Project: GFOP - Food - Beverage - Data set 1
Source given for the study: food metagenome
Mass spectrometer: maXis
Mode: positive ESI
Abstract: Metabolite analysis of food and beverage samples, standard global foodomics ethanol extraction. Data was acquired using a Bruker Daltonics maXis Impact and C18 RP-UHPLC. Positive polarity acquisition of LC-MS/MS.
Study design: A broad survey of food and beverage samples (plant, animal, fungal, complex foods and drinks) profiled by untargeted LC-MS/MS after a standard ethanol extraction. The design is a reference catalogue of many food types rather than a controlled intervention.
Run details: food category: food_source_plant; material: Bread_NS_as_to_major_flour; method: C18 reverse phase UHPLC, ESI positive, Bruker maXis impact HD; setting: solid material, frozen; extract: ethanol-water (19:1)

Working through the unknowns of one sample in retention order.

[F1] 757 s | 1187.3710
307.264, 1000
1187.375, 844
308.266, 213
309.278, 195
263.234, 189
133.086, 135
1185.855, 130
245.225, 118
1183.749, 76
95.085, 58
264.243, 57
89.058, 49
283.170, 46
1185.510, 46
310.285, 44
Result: Fragments with one fitting formula: 133.086 C6H13O3+, 95.085 C7H11+. No formula scored well. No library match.

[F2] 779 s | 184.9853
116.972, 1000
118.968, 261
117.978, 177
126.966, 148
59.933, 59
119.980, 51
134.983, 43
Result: Reads as inorganic or metal-containing ion. Estimated probability 0.80.

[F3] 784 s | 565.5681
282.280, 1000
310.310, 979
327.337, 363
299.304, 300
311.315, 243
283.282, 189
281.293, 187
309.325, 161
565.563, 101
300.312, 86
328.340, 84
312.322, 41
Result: [M+H]+ of C36H72N2O2; a weak lead is N-[2-(hexadecanoylamino)ethyl]octadecanamide, CCCCCCCCCCCCCCCCCC(=O)NCCNC(=O)CCCCCCCCCCCCCCC or something close to it. Likely class: Fatty Acyls. Estimated probability 0.64.
Fragment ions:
- 282.280 = C18H36NO+
- 299.304 = C18H39N2O+
- 310.310 = C20H40NO+
- 327.337 = C20H43N2O+
- 565.563 = C36H73N2O2+ (precursor)
Ranked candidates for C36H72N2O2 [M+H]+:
- N-[2-(hexadecanoylamino)ethyl]octadecanamide, CCCCCCCCCCCCCCCCCC(=O)NCCNC(=O)CCCCCCCCCCCCCCC, p=64%
- none of these, p=36%

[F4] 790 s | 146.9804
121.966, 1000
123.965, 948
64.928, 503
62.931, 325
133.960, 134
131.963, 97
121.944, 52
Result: Reads as inorganic or metal-containing ion. Estimated probability 0.80.

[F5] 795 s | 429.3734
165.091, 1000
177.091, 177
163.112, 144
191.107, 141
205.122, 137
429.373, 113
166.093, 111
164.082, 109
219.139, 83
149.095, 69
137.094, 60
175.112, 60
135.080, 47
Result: C29H49O2+; most likely C29H48O2 as [M+H]+. No structure assigned. Estimated probability 0.73.
Fragment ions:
- 135.080 = C9H11O+
- 163.112 = C11H15O+
- 164.082 = C10H12O2+•
- 165.091 = C10H13O2+
- 175.112 = C12H15O+
- 177.091 = C11H13O2+
- 191.107 = C12H15O2+
- 205.122 = C13H17O2+
- 219.139 = C14H19O2+
- 429.373 = C29H49O2+ (precursor)
Ranked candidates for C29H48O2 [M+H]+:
- C=C(C)CCCC(C)CCCC(C)CCCC1(C)CCc2c(C)c(O)c(C)c(C)c2O1, p=30%
- C=C(C)C(CCC(C)CCCC(C)C)CCC1(C)CCc2c(C)c(O)c(C)c(C)c2O1, p=3%
- none of these, p=67%

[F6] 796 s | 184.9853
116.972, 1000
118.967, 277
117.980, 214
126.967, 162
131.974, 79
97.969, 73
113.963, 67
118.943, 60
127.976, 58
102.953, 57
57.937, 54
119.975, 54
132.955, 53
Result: Reads as inorganic or metal-containing ion. Estimated probability 0.80.

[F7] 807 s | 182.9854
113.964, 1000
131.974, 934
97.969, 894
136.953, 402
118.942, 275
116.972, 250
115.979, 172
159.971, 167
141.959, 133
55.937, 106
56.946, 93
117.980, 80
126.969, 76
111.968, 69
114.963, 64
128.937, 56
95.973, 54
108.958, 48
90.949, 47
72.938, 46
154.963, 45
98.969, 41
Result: Reads as inorganic or metal-containing ion. Estimated probability 0.80.

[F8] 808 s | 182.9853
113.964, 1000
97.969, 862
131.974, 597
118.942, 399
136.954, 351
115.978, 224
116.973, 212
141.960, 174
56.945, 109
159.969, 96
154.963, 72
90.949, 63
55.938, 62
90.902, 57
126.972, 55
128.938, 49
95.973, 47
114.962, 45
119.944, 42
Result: Reads as inorganic or metal-containing ion. Estimated probability 0.80.
